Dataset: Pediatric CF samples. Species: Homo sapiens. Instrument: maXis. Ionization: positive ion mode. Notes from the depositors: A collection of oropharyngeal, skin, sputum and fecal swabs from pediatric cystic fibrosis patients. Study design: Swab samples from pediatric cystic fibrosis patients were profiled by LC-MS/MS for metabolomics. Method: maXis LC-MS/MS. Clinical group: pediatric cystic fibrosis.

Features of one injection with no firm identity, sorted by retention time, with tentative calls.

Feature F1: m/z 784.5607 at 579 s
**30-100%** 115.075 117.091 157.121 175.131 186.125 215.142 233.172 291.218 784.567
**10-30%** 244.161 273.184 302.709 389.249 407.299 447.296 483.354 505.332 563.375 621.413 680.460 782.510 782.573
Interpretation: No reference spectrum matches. No confident formula. By mass alone: 117.091 C6H13O2+.

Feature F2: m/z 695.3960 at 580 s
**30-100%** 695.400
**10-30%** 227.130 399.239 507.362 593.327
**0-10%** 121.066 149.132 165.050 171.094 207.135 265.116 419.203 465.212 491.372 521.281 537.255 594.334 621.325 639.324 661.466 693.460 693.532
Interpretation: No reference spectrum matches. No confident formula. By mass alone: 149.132 C11H17+.

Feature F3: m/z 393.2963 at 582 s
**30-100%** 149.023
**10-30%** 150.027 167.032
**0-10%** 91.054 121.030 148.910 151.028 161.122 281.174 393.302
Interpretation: Best ion formula, uncertain: C22H42NaO4+. This spectrum alone may not be enough to confirm it.

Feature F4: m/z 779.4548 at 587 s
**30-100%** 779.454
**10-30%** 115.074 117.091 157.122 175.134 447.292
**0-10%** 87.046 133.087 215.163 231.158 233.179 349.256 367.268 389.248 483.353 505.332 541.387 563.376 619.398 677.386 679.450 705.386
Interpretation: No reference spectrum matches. No confident formula. By mass alone: 157.122 C9H17O2+, 117.091 C6H13O2+.

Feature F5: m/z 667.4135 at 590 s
**30-100%** 599.425
**10-30%** 600.432 621.410 [C37H58NaO6+ (loss of CH2O2)] 664.441 665.458
**0-10%** 135.125 161.132 [C12H17+] 207.176 235.135 294.183 296.272 309.277 318.308 353.264 [C19H38NaO4+] 365.121 403.259 [C26H36NaO2+] 440.202 601.444 622.427 664.491 665.568 665.622
Interpretation: Best ion formula, uncertain: C38H60NaO8+. This scan alone may not settle the call.

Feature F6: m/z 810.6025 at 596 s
**30-100%** 115.076 117.090 [C6H13O2+] 157.122 [C9H17O2+] 175.133 [C9H19O3+] 186.124 233.174 [C12H25O4+] 244.164 291.217 [C15H31O5+] 349.258 505.330 [C29H48NO4P+•] 563.373 [C32H54NO5P+•] 621.420 810.603 [precursor]
**10-30%** 159.138 [C9H19O2+] 215.143 [C15H19O+] 273.189 389.252 407.302 [C24H41NO4+•] 447.293 616.457 679.459 808.688
Interpretation: A weak lead: PC 38:4, C46H84NO8P, [M+H]+. This scan alone may not settle the call.

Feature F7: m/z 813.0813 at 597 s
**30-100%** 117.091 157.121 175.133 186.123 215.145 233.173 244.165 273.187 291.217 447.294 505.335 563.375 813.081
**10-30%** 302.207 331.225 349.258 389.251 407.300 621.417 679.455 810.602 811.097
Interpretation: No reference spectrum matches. No confident formula. By mass alone: 117.091 C6H13O2+.

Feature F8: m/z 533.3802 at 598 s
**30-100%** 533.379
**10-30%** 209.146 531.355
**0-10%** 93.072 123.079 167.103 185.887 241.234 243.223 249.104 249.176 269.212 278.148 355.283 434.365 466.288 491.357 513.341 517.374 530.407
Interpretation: Best ion formula, uncertain: C30H54NaO6+. This ion alone may not settle the call.

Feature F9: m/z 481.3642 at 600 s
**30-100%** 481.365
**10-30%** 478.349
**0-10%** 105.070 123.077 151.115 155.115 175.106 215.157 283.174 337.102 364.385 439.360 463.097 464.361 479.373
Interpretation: Best ion formula, uncertain: C30H50NaO3+. This ion alone may not settle the call.

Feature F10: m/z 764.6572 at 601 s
**30-100%** 283.262 [C18H35O2+]
**10-30%** 284.268 761.534 761.587
**0-10%** 123.117 [C9H15+] 147.117 [C11H15+] 175.141 216.926 217.194 [C16H25+] 221.154 229.159 239.143 [C17H19O+] 244.841 307.257 309.240 328.747 365.133 395.368 421.208 519.263 584.492 764.662 [precursor]
Interpretation: Best ion formula, uncertain: C43H90NO9+. This scan alone may not settle the call.
Ranked candidates for C43H86O9 [M+NH4]+: CCCCCCCCCCCCCCCC(=O)OCCOCCOCCOCCOCCOCCOCCOCCCCCCCCCCCCC: 0.34; something else: 0.66

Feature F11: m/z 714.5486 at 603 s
**30-100%** 262.251 [C18H32N+]
**10-30%** 263.253 516.475 [C34H62NO2+] 534.486 [C34H64NO3+]
**0-10%** 227.123 233.229 245.224 250.250 251.255 264.257 280.264 397.228 403.245 415.225 504.475 [C33H62NO2+] 506.477 511.400 [C30H55O6+] 517.475 [C38H61+] 518.497 535.496 696.536 [C40H74NO8+ (loss of H2O)] 697.549
Interpretation: A weak lead: HexCer 34:2;O3, C40H75NO9, [M+H]+.

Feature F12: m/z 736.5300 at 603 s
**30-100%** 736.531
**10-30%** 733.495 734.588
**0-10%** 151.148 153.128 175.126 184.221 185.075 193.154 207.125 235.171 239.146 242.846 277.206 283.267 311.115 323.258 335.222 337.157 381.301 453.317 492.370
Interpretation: Ion formula C40H75NNaO9+; adduct and structure open. This ion alone may not settle the call.

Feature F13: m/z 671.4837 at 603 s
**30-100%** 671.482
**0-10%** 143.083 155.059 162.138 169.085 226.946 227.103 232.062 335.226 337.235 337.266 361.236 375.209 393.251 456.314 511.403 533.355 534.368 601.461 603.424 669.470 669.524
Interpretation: Best ion formula, uncertain: C39H68NaO7+. This spectrum alone may not be enough to confirm it.

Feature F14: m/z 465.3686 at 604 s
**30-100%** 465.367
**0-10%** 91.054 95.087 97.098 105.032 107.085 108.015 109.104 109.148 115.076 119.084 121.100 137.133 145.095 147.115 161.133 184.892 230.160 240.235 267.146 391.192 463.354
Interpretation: Best ion formula, uncertain: C30H50NaO2+.

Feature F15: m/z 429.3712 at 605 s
**30-100%** 95.086 [C7H11+] 159.116 [C12H15+] 175.111 [C12H15O+] 411.362 [C29H47O+ (loss of H2O)] 429.370 [precursor]
**10-30%** 91.056 107.086 [C8H11+] 109.102 123.115 131.086 133.101 [C10H13+] 135.117 [C10H15+] 145.101 [C11H13+] 147.115 149.130 157.099 161.094 161.133 163.112 [C11H15O+] 197.133 393.350 [C29H45+ (loss of 2 H2O)] 412.370 [C29H48O+•]
Interpretation: Tentatively CCC(CCC(C)C1CCC2C3C(=O)C=C4CC(O)CCC4(C)C3CCC12C)C(C)C or a related isomer (C29H48O2, [M+H]+). Class: Steroids and steroid derivatives.
Ranked candidates for C29H48O2 [M+H]+: CCC(CCC(C)C1CCC2C3C(=O)C=C4CC(O)CCC4(C)C3CCC12C)C(C)C: 0.24; 6alpha-hydroxystigmast-4-en-3-one, CCC(CCC(C)C1CCC2C3CC(O)C4=CC(=O)CCC4(C)C3CCC12C)C(C)C: 0.10; CCC(CCC(C)C1CCC2C3C(C=O)=C4CC(O)CCC4(C)C3CCC12C)C(C)C: 0.05; something else: 0.61
